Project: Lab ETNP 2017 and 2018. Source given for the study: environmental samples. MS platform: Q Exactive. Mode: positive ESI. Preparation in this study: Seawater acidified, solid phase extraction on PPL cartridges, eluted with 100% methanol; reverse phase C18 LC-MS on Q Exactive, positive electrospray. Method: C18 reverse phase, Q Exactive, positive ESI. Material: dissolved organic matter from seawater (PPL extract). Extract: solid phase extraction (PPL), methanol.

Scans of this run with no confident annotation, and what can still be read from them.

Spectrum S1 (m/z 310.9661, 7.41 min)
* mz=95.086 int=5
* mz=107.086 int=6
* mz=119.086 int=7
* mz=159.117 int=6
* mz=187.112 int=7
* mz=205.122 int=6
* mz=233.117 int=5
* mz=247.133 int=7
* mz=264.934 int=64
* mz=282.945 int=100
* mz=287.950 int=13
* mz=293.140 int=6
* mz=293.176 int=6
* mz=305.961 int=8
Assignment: Likely inorganic or metal-containing ion.

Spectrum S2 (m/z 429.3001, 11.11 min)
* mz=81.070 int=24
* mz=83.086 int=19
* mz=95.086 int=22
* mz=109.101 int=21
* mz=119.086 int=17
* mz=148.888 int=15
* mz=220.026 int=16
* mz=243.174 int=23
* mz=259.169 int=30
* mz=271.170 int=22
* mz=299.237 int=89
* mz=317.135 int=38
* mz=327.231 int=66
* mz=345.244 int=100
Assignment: Tentative composition C27H41O4+.
Peak formulas, by exact mass: 81.070 C6H9+; 83.086 C6H11+; 95.086 C7H11+; 109.101 C8H13+; 119.086 C9H11+; 243.174 C17H23O+; 259.169 C17H23O2+; 271.170 C18H23O2+; 299.237 C21H31O+; 327.231 C22H31O2+

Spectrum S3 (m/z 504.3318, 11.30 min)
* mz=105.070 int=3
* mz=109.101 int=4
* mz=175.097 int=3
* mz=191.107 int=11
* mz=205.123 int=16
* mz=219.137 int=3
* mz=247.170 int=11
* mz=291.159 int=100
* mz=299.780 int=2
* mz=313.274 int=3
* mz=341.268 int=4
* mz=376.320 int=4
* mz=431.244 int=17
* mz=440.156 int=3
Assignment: Tentative composition C29H46NO6+.
Peak formulas, by exact mass: 191.107 C12H15O2+; 205.123 C13H17O2+; 247.170 C16H23O2+; 291.159 C17H23O4+; 431.244 C25H35O6+ loss of C4H11N

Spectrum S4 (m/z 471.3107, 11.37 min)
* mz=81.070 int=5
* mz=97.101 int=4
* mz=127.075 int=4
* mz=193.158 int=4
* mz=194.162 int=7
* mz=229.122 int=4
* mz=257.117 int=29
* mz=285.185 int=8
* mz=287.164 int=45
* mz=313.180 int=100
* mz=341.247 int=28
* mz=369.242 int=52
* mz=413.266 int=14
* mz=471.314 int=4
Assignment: Tentative composition C29H43O5+.
Peak formulas, by exact mass: 81.070 C6H9+; 127.075 C7H11O2+; 193.158 C13H21O+; 257.117 C16H17O3+; 285.185 C19H25O2+; 287.164 C18H23O3+; 313.180 C20H25O3+; 341.247 C23H33O2+; 369.242 C24H33O3+; 471.314 precursor

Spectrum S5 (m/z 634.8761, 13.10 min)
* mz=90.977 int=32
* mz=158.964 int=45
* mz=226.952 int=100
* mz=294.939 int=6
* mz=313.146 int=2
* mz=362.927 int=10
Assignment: Likely inorganic or metal-containing ion.
